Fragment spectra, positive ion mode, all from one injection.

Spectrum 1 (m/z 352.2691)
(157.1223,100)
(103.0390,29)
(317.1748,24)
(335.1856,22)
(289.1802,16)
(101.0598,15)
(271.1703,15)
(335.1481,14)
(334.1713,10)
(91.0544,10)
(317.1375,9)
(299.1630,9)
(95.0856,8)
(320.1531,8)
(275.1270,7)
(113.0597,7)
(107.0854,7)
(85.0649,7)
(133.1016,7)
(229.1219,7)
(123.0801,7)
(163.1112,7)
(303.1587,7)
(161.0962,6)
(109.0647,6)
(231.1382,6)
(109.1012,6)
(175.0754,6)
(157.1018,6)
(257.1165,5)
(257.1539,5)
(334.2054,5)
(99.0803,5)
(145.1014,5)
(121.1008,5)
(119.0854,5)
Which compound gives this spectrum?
Ion formula probably C17H38NO6+. (p = 0.54). It comes off at 8.3 min.
Assigned peaks: 85.0649 C5H9O+; 91.0544 C7H7+; 95.0856 C7H11+; 99.0803 C6H11O+; 101.0598 C5H9O2+; 103.0390 C4H7O3+; 107.0854 C8H11+; 109.0647 C7H9O+; 109.1012 C8H13+; 113.0597 C6H9O2+; 119.0854 C9H11+; 121.1008 C9H13+; 123.0801 C8H11O+; 133.1016 C10H13+; 145.1014 C11H13+; 157.1018 C12H13+ (loss of C5H25NO6); 157.1223 C9H17O2+ (loss of C8H21NO4); 161.0962 C11H13O+ (loss of C6H25NO5); 163.1112 C11H15O+ (loss of C6H23NO5)

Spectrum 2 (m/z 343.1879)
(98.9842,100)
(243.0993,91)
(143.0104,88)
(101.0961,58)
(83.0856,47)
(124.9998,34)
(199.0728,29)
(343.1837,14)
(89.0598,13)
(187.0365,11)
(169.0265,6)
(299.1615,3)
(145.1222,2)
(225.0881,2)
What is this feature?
[M+H]+ of C14H31O7P; best candidate, uncertain: bis(2-butoxyethyl) 2-hydroxyethyl phosphate, CCCCOCCOP(=O)(OCCO)OCCOCCCC. Class: Organic phosphoric acids and derivatives. (p = 0.63). It comes off at 8.3 min.
Assigned peaks: 83.0856 C6H11+; 89.0598 C4H9O2+; 98.9842 H4O4P+; 101.0961 C6H13O+; 124.9998 C2H6O4P+; 143.0104 C2H8O5P+; 169.0265 C4H10O5P+ (loss of C10H22O2); 187.0365 C4H12O6P+ (loss of C10H20O); 199.0728 C6H16O5P+ (loss of C8H16O2); 243.0993 C8H20O6P+ (loss of C6H12O)
Ranked candidates for C14H31O7P [M+H]+: bis(2-butoxyethyl) 2-hydroxyethyl phosphate, CCCCOCCOP(=O)(OCCO)OCCOCCCC (63%); CCCCOCCOCCOP(=O)(O)OCCOCCCC (in silico) (5%); not listed (32%)

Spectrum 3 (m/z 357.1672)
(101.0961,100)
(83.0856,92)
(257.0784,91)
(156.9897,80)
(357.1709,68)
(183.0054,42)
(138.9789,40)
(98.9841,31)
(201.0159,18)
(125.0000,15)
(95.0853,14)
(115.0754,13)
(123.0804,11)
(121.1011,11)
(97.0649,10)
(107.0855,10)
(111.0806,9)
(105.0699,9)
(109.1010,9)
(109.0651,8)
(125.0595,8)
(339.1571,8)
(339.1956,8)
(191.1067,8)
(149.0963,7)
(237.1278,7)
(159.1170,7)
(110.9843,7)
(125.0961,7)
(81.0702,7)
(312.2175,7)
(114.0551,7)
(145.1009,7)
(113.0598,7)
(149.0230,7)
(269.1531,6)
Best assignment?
Ranked ion formulas (unconfirmed): C14H30O8P+ 0.75; C19H26NaO5+ 0.17. Top candidate: [M+H]+ of C14H29O8P. Under C14H30O8P+: fragment formulas: 339.1571 C14H28O7P+, 257.0784 C8H18O7P+, 201.0159 C4H10O7P+, 191.1067 C12H15O2+, 183.0054 C4H8O6P+, 159.1170 C12H15+, 156.9897 C2H6O6P+, 149.0963 C10H13O+, 149.0230 C8H5O3+, 145.1009 C11H13+, 138.9789 C2H4O5P+, 125.0961 C8H13O+, 125.0595 C7H9O2+, 125.0000 C2H6O4P+, 123.0804 C8H11O+, 121.1011 C9H13+, 115.0754 C6H11O2+, 113.0598 C6H9O2+, 111.0806 C7H11O+, 110.9843 CH4O4P+, 109.1010 C8H13+, 109.0651 C7H9O+, 107.0855 C8H11+, 105.0699 C8H9+, 101.0961 C6H13O+, 98.9841 H4O4P+, 97.0649 C6H9O+, 95.0853 C7H11+, 83.0856 C6H11+, 81.0702 C6H9+. It comes off at 8.3 min.

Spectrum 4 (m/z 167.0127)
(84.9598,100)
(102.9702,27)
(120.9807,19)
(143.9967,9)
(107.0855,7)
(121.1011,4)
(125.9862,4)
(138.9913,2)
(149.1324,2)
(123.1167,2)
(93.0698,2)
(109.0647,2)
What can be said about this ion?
Reads as inorganic or metal-containing ion. (p = 0.80). It comes off at 8.3 min.

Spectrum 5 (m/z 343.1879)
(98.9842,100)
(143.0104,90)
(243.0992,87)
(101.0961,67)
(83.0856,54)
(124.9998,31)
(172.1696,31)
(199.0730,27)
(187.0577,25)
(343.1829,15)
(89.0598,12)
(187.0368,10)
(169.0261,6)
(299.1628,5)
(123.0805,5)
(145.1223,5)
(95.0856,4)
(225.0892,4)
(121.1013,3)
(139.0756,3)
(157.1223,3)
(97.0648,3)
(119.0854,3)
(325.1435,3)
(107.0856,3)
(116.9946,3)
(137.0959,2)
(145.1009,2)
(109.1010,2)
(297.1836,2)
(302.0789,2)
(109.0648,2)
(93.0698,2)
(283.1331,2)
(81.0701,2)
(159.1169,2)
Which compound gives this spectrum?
[M+H]+ of C14H31O7P; best candidate, uncertain: bis(2-butoxyethyl) 2-hydroxyethyl phosphate, CCCCOCCOP(=O)(OCCO)OCCOCCCC. Class: Organic phosphoric acids and derivatives. (p = 0.62). It comes off at 8.4 min.
Assigned peaks: 83.0856 C6H11+; 89.0598 C4H9O2+; 98.9842 H4O4P+; 101.0961 C6H13O+; 123.0805 C8H11O+; 124.9998 C2H6O4P+; 143.0104 C2H8O5P+; 145.1223 C8H17O2+ (loss of C6H15O5P); 169.0261 C4H10O5P+ (loss of C10H22O2); 187.0368 C4H12O6P+ (loss of C10H20O); 199.0730 C6H16O5P+ (loss of C8H16O2); 243.0992 C8H20O6P+ (loss of C6H12O)
Ranked candidates for C14H31O7P [M+H]+: bis(2-butoxyethyl) 2-hydroxyethyl phosphate, CCCCOCCOP(=O)(OCCO)OCCOCCCC (62%); CCCCOCCOCCOP(=O)(O)OCCOCCCC (in silico) (5%); not listed (33%)

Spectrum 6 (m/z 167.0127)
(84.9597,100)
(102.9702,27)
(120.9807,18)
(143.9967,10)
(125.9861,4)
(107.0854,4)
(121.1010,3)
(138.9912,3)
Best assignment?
Reads as inorganic or metal-containing ion. (p = 0.80). It comes off at 8.5 min.

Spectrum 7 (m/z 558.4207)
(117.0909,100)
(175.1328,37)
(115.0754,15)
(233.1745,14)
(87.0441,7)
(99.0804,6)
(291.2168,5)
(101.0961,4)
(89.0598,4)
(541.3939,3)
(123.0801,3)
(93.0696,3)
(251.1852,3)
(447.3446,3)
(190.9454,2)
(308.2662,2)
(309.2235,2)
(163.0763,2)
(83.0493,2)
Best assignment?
[M+NH4]+ of C27H56O10; best candidate, uncertain: PPG (9), CC(O)COC(C)COC(C)COC(C)COC(C)COC(C)COC(C)COC(C)COC(C)CO. Class: Organooxygen compounds. (p = 0.67). It comes off at 8.5 min.
Assigned peaks: 87.0441 C4H7O2+; 89.0598 C4H9O2+; 99.0804 C6H11O+; 101.0961 C6H13O+; 115.0754 C6H11O2+; 117.0909 C6H13O2+; 175.1328 C9H19O3+; 233.1745 C12H25O4+; 291.2168 C15H31O5+
Ranked candidates for C27H56O10 [M+NH4]+: PPG (9), CC(O)COC(C)COC(C)COC(C)COC(C)COC(C)COC(C)COC(C)COC(C)CO (67%); not listed (33%)

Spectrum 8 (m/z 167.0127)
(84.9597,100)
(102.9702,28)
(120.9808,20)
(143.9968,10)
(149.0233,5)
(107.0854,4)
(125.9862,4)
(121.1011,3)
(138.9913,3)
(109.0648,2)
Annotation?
Reads as inorganic or metal-containing ion. (p = 0.80). It comes off at 8.6 min.

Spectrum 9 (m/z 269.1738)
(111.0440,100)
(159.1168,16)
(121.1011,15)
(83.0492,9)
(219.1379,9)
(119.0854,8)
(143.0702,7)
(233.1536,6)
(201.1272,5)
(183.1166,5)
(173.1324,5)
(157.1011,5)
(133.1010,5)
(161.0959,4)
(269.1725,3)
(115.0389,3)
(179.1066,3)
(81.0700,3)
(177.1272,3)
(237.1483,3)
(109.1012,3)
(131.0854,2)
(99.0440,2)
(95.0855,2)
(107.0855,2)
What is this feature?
C15H25O4+; most likely C15H24O4 as [M+H]+. No structure assigned. (p = 0.75). It comes off at 8.6 min.
Assigned peaks: 83.0492 C5H7O+ (loss of C10H18O3); 111.0440 C6H7O2+ (loss of C9H18O2); 119.0854 C9H11+ (loss of C6H14O4); 121.1011 C9H13+ (loss of C6H12O4); 133.1010 C10H13+ (loss of C5H12O4); 143.0702 C7H11O3+ (loss of C8H14O); 157.1011 C12H13+ (loss of C3H12O4); 159.1168 C12H15+ (loss of C3H10O4); 173.1324 C13H17+ (loss of C2H8O4); 183.1166 C14H15+ (loss of CH10O4); 201.1272 C14H17O+ (loss of CH8O3); 219.1379 C14H19O2+ (loss of CH6O2); 233.1536 C15H21O2+ (loss of 2 H2O); 269.1725 C15H25O4+ (precursor)

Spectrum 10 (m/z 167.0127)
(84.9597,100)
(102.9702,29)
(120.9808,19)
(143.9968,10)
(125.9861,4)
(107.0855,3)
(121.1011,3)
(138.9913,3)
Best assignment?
Reads as inorganic or metal-containing ion. (p = 0.80). It comes off at 8.6 min.

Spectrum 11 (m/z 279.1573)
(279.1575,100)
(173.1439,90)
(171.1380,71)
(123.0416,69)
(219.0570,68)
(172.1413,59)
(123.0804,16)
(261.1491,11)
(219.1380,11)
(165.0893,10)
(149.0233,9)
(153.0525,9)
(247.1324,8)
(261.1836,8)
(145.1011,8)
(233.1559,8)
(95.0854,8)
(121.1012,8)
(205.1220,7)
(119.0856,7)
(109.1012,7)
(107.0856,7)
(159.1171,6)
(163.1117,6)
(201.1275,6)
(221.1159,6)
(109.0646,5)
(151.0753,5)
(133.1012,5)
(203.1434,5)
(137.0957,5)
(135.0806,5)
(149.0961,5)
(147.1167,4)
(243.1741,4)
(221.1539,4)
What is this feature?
Ion formula probably C14H24NaO4+. This ion alone may not settle the call. It comes off at 8.7 min.

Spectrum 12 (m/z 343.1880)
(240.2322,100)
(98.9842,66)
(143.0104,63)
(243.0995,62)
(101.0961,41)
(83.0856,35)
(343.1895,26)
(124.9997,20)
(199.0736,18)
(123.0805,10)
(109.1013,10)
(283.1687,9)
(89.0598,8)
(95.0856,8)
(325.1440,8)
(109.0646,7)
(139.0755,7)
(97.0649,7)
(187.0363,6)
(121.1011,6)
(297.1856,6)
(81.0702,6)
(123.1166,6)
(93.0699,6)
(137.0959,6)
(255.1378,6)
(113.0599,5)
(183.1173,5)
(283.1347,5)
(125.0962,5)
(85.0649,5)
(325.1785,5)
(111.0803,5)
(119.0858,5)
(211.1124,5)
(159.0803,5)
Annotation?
Ion formula probably C14H32O7P+. (p = 0.81). It comes off at 8.7 min.
Assigned peaks: 81.0702 C6H9+; 83.0856 C6H11+; 85.0649 C5H9O+; 89.0598 C4H9O2+; 93.0699 C7H9+; 95.0856 C7H11+; 97.0649 C6H9O+; 98.9842 H4O4P+; 101.0961 C6H13O+; 109.0646 C7H9O+; 109.1013 C8H13+; 111.0803 C7H11O+; 113.0599 C6H9O2+; 119.0858 C9H11+; 121.1011 C9H13+; 123.0805 C8H11O+; 123.1166 C9H15+; 124.9997 C2H6O4P+; 125.0962 C8H13O+; 137.0959 C9H13O+; 139.0755 C8H11O2+; 143.0104 C2H8O5P+; 159.0803 C11H11O+ (loss of C3H21O6P); 183.1173 C14H15+ (loss of H17O7P); 187.0363 C4H12O6P+ (loss of C10H20O); 199.0736 C6H16O5P+ (loss of C8H16O2); 243.0995 C8H20O6P+ (loss of C6H12O); 343.1895 C14H32O7P+ (precursor)

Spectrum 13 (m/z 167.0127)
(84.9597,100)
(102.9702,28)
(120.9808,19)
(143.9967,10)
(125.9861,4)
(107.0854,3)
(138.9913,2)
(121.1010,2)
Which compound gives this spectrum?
Reads as inorganic or metal-containing ion. (p = 0.80). It comes off at 8.9 min.

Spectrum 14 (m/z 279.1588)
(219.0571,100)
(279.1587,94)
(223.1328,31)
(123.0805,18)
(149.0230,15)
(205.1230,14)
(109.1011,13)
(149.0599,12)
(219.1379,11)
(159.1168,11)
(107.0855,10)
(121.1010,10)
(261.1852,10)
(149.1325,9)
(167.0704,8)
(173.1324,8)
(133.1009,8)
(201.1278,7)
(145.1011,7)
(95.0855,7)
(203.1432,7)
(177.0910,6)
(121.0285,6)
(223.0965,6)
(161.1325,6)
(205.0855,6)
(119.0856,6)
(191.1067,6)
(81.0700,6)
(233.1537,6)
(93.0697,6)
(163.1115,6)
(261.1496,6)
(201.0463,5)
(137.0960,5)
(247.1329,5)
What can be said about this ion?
C16H23O4+; most likely C16H22O4 as [M+H]+. No structure assigned. A better scan would help confirm this. (p = 0.79). It comes off at 8.9 min.
Assigned peaks: 81.0700 C6H9+ (loss of C10H14O4); 93.0697 C7H9+ (loss of C9H14O4); 95.0855 C7H11+ (loss of C9H12O4); 107.0855 C8H11+ (loss of C8H12O4); 109.1011 C8H13+ (loss of C8H10O4); 119.0856 C9H11+ (loss of C7H12O4); 121.0285 C7H5O2+ (loss of C9H18O2); 121.1010 C9H13+ (loss of C7H10O4); 123.0805 C8H11O+ (loss of C8H12O3); 133.1009 C10H13+ (loss of C6H10O4); 137.0960 C9H13O+ (loss of C7H10O3); 145.1011 C11H13+ (loss of C5H10O4); 149.0230 C8H5O3+ (loss of C8H18O); 149.0599 C9H9O2+ (loss of C7H14O2); 149.1325 C11H17+ (loss of C5H6O4); 159.1168 C12H15+ (loss of C4H8O4); 161.1325 C12H17+ (loss of C4H6O4); 163.1115 C11H15O+ (loss of C5H8O3); 167.0704 C9H11O3+ (loss of C7H12O); 173.1324 C13H17+ (loss of C3H6O4); 177.0910 C11H13O2+ (loss of C5H10O2); 191.1067 C12H15O2+ (loss of C4H8O2); 201.1278 C14H17O+ (loss of C2H6O3); 203.1432 C14H19O+ (loss of C2H4O3); 205.0855 C12H13O3+ (loss of C4H10O); 205.1230 C13H17O2+ (loss of C3H6O2); 219.1379 C14H19O2+ (loss of C2H4O2); 223.0965 C12H15O4+ (loss of C4H8); 223.1328 C13H19O3+ (loss of C3H4O); 233.1537 C15H21O2+ (loss of CH2O2); 247.1329 C15H19O3+ (loss of CH4O); 279.1587 C16H23O4+ (precursor)

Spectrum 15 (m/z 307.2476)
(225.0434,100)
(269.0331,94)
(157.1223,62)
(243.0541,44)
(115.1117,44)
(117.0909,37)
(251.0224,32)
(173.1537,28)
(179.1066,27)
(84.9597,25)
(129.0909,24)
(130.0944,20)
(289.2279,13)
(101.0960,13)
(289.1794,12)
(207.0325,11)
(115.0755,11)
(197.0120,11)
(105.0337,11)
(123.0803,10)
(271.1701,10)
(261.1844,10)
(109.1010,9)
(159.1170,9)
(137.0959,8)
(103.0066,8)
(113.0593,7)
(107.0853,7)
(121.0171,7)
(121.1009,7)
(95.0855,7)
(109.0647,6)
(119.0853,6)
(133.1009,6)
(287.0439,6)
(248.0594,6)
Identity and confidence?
Ion formula C16H35O5+; adduct and structure open. A better scan would help confirm this. Much of the strong signal is not assigned to this ion. It comes off at 9.0 min.

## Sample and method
Source given for the study: environmental samples
Instrument: Q Exactive
Study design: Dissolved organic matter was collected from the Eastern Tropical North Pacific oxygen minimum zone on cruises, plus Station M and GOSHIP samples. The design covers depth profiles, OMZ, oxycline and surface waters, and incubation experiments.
Extract: solid phase extraction (PPL), methanol
Method: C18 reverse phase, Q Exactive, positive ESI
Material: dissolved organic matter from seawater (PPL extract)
Data set: Lab ETNP 2017 and 2018
